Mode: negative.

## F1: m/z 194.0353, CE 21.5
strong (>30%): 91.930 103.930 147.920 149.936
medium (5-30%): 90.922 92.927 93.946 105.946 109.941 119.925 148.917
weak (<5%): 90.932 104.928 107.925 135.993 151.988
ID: Reads as inorganic or metal-containing ion. The spectrum may be mixed. Eluted at 5.8 min.

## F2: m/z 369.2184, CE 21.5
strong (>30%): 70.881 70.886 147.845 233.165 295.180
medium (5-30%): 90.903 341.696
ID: Ion formula probably C22H29N2O3-. This scan alone may not settle the call. Much of the strong signal is not assigned to this ion. Eluted at 5.8 min.

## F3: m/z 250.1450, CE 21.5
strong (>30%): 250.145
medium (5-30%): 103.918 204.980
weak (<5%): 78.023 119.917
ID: Reads as inorganic or metal-containing ion. This scan alone may not settle the call. Eluted at 5.8 min.

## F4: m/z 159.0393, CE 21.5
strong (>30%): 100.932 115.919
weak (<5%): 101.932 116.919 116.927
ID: Reads as inorganic or metal-containing ion. The spectrum may be mixed. Eluted at 5.8 min.

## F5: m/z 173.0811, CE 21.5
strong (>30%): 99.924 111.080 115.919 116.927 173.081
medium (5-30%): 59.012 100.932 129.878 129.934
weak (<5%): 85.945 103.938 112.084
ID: Reads as inorganic or metal-containing ion. Eluted at 5.8 min.

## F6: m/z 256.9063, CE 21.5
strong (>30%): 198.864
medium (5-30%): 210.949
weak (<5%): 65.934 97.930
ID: Reads as inorganic or metal-containing ion. This scan alone may not settle the call. Eluted at 5.8 min.

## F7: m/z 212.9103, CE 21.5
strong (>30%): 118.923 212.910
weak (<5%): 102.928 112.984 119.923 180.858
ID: Reads as inorganic or metal-containing ion. Eluted at 5.8 min.

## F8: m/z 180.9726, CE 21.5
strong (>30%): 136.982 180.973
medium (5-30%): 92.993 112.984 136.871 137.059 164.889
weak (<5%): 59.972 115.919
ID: Reads as inorganic or metal-containing ion. Eluted at 5.8 min.

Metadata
Organism or sample type: Solanum lycopersicum
Acquired on: Thermo Q Exactive Plus Orbitrap
Study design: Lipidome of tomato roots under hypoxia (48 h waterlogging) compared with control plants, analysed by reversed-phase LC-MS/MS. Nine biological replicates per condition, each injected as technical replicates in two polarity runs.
Method: C30 reversed phase, negative mode
Material: roots
Extract: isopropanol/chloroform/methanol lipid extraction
Treatment: hypoxia (48 h waterlogging)
Strain: Moneymaker
Title: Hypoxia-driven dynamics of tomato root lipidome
